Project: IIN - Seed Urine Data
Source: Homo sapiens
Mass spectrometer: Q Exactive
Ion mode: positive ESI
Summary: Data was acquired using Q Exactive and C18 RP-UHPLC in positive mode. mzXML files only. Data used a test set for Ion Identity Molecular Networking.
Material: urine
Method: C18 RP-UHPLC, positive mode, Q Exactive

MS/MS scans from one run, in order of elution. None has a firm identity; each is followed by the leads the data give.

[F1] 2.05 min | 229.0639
201.0095 / 33
181.0970 / 16 = C9H13N2O2+ (loss of OS)
169.0314 / 20 = C8H9O2S+ (loss of CH4N2O)
162.0220 / 54 = C5H8NO3S+ (loss of C4H5N)
158.9880 / 51
130.0499 / 82 = C5H8NO3+ (loss of C4H5NS)
100.0215 / 100 = C4H6NS+
88.0393 / 30 = C3H6NO2+
84.0445 / 25 = C4H6NO+
70.0654 / 62 = C4H8N+
Interpretation: Likely formula C9H12N2O3S ([M+H]+, ion C9H13N2O3S+).
Chance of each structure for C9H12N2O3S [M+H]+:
O=C(CO)NCCC(=O)Nc1cccs1 (in silico): 5%
NC(CCC(=O)Nc1cccs1)C(=O)O (in silico): 4%
CC(=O)NCC(O)C(=O)Nc1cccs1 (in silico): 4%
none of these: 87%

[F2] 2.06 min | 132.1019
132.1020 / 4 = precursor
105.0700 / 5
90.0550 / 7 = C3H8NO2+ (loss of C3H6)
86.0965 / 100 = C5H12N+ (loss of CH2O2)
86.0601 / 4
86.0182 / 6
77.0130 / 13
69.0703 / 7 = C5H9+ (loss of CH5NO2)
68.0078 / 3
61.0401 / 4
Interpretation: Likely formula C6H13NO2 ([M+H]+, ion C6H14NO2+). This scan alone may not settle the call.

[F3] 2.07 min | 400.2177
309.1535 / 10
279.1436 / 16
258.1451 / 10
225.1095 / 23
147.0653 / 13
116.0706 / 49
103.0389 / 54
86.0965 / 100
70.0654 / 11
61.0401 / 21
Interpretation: Reads as magnesium adduct ion (MgC18H34NO7+).

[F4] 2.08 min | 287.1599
171.9757 / 24
158.1177 / 45 = C8H16NO2+
147.0764 / 43 = C5H11N2O3+
141.0910 / 39 = C8H13O2+
130.0499 / 61 = C5H8NO3+
129.0658 / 36 = C5H9N2O2+
128.1070 / 98 = C7H14NO+
99.0804 / 100 = C6H11O+
95.0856 / 33 = C7H11+
81.0701 / 50 = C6H9+
Interpretation: Likely formula C13H22N2O5 ([M+H]+, ion C13H23N2O5+).

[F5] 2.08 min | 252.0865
206.1288 / 4
193.1336 / 18
164.1179 / 5
148.1121 / 5
147.0912 / 4
130.0499 / 13 = C5H8NO3+
105.0335 / 100 = C7H5O+
102.0549 / 4 = C4H8NO2+
84.0809 / 4
84.0445 / 13 = C4H6NO+
Interpretation: Tentatively 2-(phenylcarbonylamino)pentanedioic acid, O=C(O)CCC(NC(=O)c1ccccc1)C(=O)O or a related isomer (C12H13NO5, [M+H]+). Class: Carboxylic acids and derivatives.
Chance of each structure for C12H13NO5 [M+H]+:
2-(phenylcarbonylamino)pentanedioic acid, O=C(O)CCC(NC(=O)c1ccccc1)C(=O)O: 40%
none of these: 60%

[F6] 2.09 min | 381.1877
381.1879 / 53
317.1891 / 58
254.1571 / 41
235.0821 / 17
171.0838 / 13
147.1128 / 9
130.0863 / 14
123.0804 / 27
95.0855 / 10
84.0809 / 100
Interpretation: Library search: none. Candidate ion formulas, none certain: C16H33N2O4S2+ (score 0.55, explains 98%). If right, neutral C16H32N2O4S2, [M+H]+. Assuming C16H33N2O4S2+: fragment formulas: 317.1891 C15H29N2O3S+, 254.1571 C14H24NOS+, 235.0821 C10H19O2S2+, 171.0838 C9H15OS+, 147.1128 C6H15N2O2+, 130.0863 C6H12NO2+, 123.0804 C8H11O+, 95.0855 C7H11+, 84.0809 C5H10N+.

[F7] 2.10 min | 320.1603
320.1597 / 6 = precursor
245.1285 / 9 = C14H17N2O2+ (loss of C2H5NO2)
223.1081 / 11 = C11H15N2O3+ (loss of C5H7NO)
217.1337 / 28 = C13H17N2O+
120.0808 / 18 = C8H10N+
70.0654 / 100 = C4H8N+
Interpretation: Likely Pro-Phe-Gly, O=C(O)CNC(=O)C(Cc1ccccc1)NC(=O)C1CCCN1 or a close isomer (C16H21N3O4, [M+H]+).
Chance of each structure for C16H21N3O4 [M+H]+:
Pro-Phe-Gly, O=C(O)CNC(=O)C(Cc1ccccc1)NC(=O)C1CCCN1: 78%
none of these: 22%

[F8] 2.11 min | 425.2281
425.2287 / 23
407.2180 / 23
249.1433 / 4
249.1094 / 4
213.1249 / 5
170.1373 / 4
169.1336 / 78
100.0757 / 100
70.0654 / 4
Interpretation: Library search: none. No confident formula. Mass differences fit H2O to 407.2180. Small ions: 169.1336 C9H17N2O+, 100.0757 C5H10NO+.

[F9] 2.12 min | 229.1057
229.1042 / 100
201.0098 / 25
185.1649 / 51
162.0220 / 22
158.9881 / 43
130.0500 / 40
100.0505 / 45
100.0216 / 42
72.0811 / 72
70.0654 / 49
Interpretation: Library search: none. No confident formula. Small ions: 100.0505 C3H6N3O+, 72.0811 C4H10N+, 70.0654 C4H8N+. Commonly read as 70.0654 (proline immonium), though other structures fit.

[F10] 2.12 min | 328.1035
280.1440 / 17
237.1022 / 13
153.0742 / 4
152.0706 / 100 = C8H10NO2+
99.0440 / 22 = C5H7O2+
85.0285 / 8 = C4H5O2+
Interpretation: Tentatively Acetaminophen glucuronide, CC(=O)Nc1ccc(OC2OC(C(=O)O)C(O)C(O)C2O)cc1 or a related isomer (C14H17NO8, [M+H]+).
Chance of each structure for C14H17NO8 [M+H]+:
Acetaminophen glucuronide, CC(=O)Nc1ccc(OC2OC(C(=O)O)C(O)C(O)C2O)cc1: 69%
CC(=O)Nc1ccccc1OC1OC(C(=O)O)C(O)C(O)C1O: 4%
CC(=O)Nc1ccc(OC(=O)C2OC(O)C(O)C(O)C2O)cc1: 3%
none of these: 24%

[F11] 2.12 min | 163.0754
163.0752 / 100 = precursor
145.0649 / 29 = C10H9O+ (loss of H2O)
141.0251 / 27
135.0805 / 42 = C9H11O+ (loss of CO)
135.0077 / 31
117.0698 / 44 = C9H9+ (loss of CH2O2)
107.0491 / 53 = C7H7O+ (loss of C3H4O)
105.0334 / 35 = C7H5O+ (loss of C3H6O)
91.0542 / 43 = C7H7+ (loss of C3H4O2)
84.9598 / 60
Interpretation: Likely formula C10H10O2 ([M+H]+, ion C10H11O2+).

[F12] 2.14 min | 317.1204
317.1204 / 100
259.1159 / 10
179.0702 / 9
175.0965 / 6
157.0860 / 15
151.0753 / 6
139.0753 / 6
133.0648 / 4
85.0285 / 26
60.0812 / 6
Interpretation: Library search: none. No confident formula. Small ions: 157.0860 C8H13O3+, 85.0285 C4H5O2+, 60.0812 C3H10N+. Commonly read as 85.0285 (the acylcarnitine marker), though other structures fit.

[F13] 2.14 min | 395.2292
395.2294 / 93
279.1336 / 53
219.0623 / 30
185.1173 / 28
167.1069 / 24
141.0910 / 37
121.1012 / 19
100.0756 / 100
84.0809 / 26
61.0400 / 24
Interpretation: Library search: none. Candidate ion formulas, none certain: C19H31N4O5+ (score 0.49, explains 90%). Small ions: 141.0910 C8H13O2+, 121.1012 C9H13+, 100.0756 C5H10NO+, 84.0809 C5H10N+. Commonly read as 84.0809 (lysine or pipecolate immonium), though other structures fit.

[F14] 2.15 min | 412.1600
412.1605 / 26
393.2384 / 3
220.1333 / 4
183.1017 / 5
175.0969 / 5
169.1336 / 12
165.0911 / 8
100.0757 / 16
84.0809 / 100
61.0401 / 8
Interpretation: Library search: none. No confident formula. Small ions: 169.1336 C9H17N2O+, 100.0757 C5H10NO+, 84.0809 C5H10N+. Commonly read as 84.0809 (lysine or pipecolate immonium), though other structures fit.

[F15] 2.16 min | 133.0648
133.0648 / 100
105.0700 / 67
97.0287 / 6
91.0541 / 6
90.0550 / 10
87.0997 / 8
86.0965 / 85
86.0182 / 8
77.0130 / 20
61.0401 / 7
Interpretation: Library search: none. No confident formula. Mass differences fit CO to 105.0700. Small ions: 105.0700 C8H9+, 91.0541 C7H7+, 86.0965 C5H12N+. Commonly read as 86.0965 (leucine or isoleucine immonium), though other structures fit.

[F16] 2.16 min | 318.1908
318.1908 / 100 = precursor
259.1170 / 22 = C12H19O6+ (loss of C3H9N)
241.1069 / 8 = C12H17O5+ (loss of C3H11NO)
175.0965 / 34 = C8H15O4+
157.0860 / 72 = C8H13O3+
139.0753 / 31 = C8H11O2+
111.0804 / 14 = C7H11O+
85.0285 / 76 = C4H5O2+
83.0856 / 18 = C6H11+
60.0812 / 22 = C3H10N+
Interpretation: Tentatively the lipid CAR 8:1;O2 (C15H27NO6, [M+H]+).

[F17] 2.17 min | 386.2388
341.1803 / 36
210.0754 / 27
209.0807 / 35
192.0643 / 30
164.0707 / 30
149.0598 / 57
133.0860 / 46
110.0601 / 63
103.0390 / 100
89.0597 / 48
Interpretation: Reads as magnesium adduct ion (MgC18H36NO6+).

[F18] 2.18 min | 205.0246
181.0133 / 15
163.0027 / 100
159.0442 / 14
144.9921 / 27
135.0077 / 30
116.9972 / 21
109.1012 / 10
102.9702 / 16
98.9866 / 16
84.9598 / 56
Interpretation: Reads as calcium adduct ion (CaC3H9N4O4+).

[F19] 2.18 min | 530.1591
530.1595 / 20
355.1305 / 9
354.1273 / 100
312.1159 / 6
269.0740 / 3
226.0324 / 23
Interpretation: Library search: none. Candidate ion formulas, none certain: C25H28N3O8S+ (score 0.24, explains 100%). Mass differences fit C6H8O6 to 354.1273.

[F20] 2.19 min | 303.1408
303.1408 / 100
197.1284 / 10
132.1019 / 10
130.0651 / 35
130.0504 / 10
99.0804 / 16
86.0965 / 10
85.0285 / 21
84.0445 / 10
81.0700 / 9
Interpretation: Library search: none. No confident formula. Small ions: 132.1019 C6H14NO2+, 130.0651 C9H8N+, 99.0804 C6H11O+, 86.0965 C5H12N+, 85.0285 C4H5O2+, 84.0445 C4H6NO+, 81.0700 C6H9+. Commonly read as 130.0651 (indole methylene), 86.0965 (leucine or isoleucine immonium), 84.0445 (glutamate or glutamine fragment), though other structures fit.

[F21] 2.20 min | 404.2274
404.2281 / 100 = precursor
309.1326 / 16 = C16H21O6+ (loss of C3H13NO2)
225.1124 / 12 = C12H17O4+
183.1017 / 11 = C10H15O3+
165.0911 / 17 = C10H13O2+
147.0805 / 17 = C10H11O+
119.0856 / 14 = C9H11+
85.0285 / 15 = C4H5O2+
81.0336 / 13 = C5H5O+
60.0812 / 16
Interpretation: Tentative composition C19H34NO8+. This scan alone may not settle the call.

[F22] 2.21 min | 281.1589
263.1488 / 13 = C12H23O6+ (loss of H2O)
244.0999 / 11
177.1123 / 18 = C8H17O4+
133.0860 / 28 = C6H13O3+
120.0114 / 64
113.0597 / 54 = C6H9O2+
95.0855 / 17 = C7H11+
89.0597 / 100 = C4H9O2+
87.0441 / 30 = C4H7O2+
85.0285 / 26 = C4H5O2+
Interpretation: Likely formula C12H24O7 ([M+H]+, ion C12H25O7+).
Chance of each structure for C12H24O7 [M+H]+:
OCCOC=COCCOCCOCCOCCO: 11%
1,4,7,10,13,16-hexaoxacyclooctadecan-2-ol, OC1COCCOCCOCCOCCOCCO1: 5%
none of these: 84%

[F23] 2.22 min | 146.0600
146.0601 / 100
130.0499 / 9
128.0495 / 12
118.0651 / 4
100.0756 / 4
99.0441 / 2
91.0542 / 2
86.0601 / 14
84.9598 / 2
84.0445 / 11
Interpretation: Ion formula C9H8NO+; adduct and structure open.

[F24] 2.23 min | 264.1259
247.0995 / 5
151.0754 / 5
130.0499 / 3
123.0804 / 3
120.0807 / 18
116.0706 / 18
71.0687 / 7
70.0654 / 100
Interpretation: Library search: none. Candidate ion formulas, none certain: C11H22NO4S+ (score 0.80, explains 85%); C14H19ClN3+ (score 0.19, explains 48%). If right, neutral C11H21NO4S, [M+H]+. Assuming C11H22NO4S+: assigned ions: 247.0995 C11H19O4S+, 151.0754 C9H11O2+, 120.0807 C8H10N+, 116.0706 C5H10NO2+, 70.0654 C4H8N+.

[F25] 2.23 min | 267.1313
267.1313 / 100 = precursor
250.1048 / 15 = C11H17NNaO4+ (loss of NH3)
169.0584 / 19 = C5H10N2NaO3+ (loss of C6H10O)
152.0318 / 14 = C5H7NNaO3+
151.0479 / 13 = C5H8N2NaO2+
148.0604 / 20 = C5H10NO4+
130.0499 / 61 = C5H8NO3+
102.0549 / 13 = C4H8NO2+
91.0542 / 25 = C7H7+
84.0445 / 21 = C4H6NO+
Interpretation: Tentatively isocaproylglutamine, CC(C)CCC(=O)NC(CCC(N)=O)C(=O)O or a related isomer (C11H20N2O4, [M+Na]+). Class: Carboxylic acids and derivatives.
Chance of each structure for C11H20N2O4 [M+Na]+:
hexanoylglutamine, CCCCCC(=O)NC(CCC(N)=O)C(=O)O: 11%
isocaproylglutamine, CC(C)CCC(=O)NC(CCC(N)=O)C(=O)O: 5%
none of these: 84%

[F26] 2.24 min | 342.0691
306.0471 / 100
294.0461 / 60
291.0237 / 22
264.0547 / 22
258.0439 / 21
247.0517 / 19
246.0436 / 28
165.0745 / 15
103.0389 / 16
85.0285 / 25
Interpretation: Reads as calcium adduct ion (CaC13H20NO5S+).

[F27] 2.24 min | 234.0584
234.0583 / 100 = precursor
219.0349 / 59 = C11H9NO2S+•
216.0479 / 95 = C12H10NOS+ (loss of H2O)
201.0241 / 27 = C11H7NOS+•
192.0474 / 64 = C10H10NOS+ (loss of C2H2O)
174.0372 / 31 = C10H8NS+ (loss of C2H4O2)
169.0523 / 43 = C11H7NO+•
143.0730 / 29 = C10H9N+•
133.1009 / 16
86.0965 / 23
Interpretation: Likely formula C12H11NO2S ([M+H]+, ion C12H12NO2S+).

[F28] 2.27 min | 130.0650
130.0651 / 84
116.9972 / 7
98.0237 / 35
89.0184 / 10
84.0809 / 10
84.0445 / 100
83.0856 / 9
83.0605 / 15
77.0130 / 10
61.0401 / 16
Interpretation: Tentative composition C9H8N+. Possibly formed in the source. Much of the strong signal is not assigned to this ion.

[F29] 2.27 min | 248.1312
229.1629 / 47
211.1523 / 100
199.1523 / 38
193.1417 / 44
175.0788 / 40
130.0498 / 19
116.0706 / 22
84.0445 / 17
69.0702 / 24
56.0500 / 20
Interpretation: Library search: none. No confident formula. Small ions: 130.0498 C5H8NO3+, 116.0706 C5H10NO2+, 84.0445 C4H6NO+, 69.0702 C5H9+, 56.0500 C3H6N+. Commonly read as 84.0445 (glutamate or glutamine fragment), though other structures fit.

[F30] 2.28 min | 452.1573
276.1258 / 56 = C12H22NO4S+
259.0995 / 100 = C12H19O4S+
199.0964 / 71 = C10H15O4+
181.0859 / 94 = C10H13O3+
175.0785 / 20 = C8H15O2S+
163.0754 / 94 = C10H11O2+
153.0912 / 23 = C9H13O2+
135.0804 / 61 = C9H11O+
121.0648 / 21 = C8H9O+
93.0698 / 26 = C7H9+
Interpretation: Tentative composition C18H30NO10S+.

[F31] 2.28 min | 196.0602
178.0497 / 16 = C9H8NO3+ (loss of H2O)
150.0549 / 13 = C8H8NO2+ (loss of CH2O2)
122.0317 / 4
121.0283 / 100 = C7H5O2+ (loss of C2H5NO2)
Interpretation: Likely formula C9H9NO4 ([M+H]+, ion C9H10NO4+). This scan alone may not settle the call.

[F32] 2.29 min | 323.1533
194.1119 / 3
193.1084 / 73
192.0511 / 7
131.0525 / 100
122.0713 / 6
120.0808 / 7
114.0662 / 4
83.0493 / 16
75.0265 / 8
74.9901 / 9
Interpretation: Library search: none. Candidate ion formulas, none certain: C15H23N4O2S+ (score 0.26, explains 87%). Small ions: 122.0713 C6H8N3+, 120.0808 C8H10N+, 83.0493 C5H7O+.

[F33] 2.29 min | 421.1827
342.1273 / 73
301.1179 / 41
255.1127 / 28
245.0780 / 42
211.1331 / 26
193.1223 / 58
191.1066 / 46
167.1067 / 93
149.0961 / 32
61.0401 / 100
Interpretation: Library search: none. No confident formula. Small ions: 149.0961 C10H13O+.

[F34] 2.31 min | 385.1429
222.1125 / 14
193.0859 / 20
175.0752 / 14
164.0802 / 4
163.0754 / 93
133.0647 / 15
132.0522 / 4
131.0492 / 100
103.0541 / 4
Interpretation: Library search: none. Candidate ion formulas, none certain: C17H25N2O6S+ (score 0.74, explains 93%). If right, neutral C17H24N2O6S, [M+H]+. Assuming C17H25N2O6S+: peaks explained: 222.1125 C12H16NO3+, 193.0859 C11H13O3+, 175.0752 C11H11O2+, 163.0754 C10H11O2+, 133.0647 C9H9O+, 131.0492 C9H7O+.
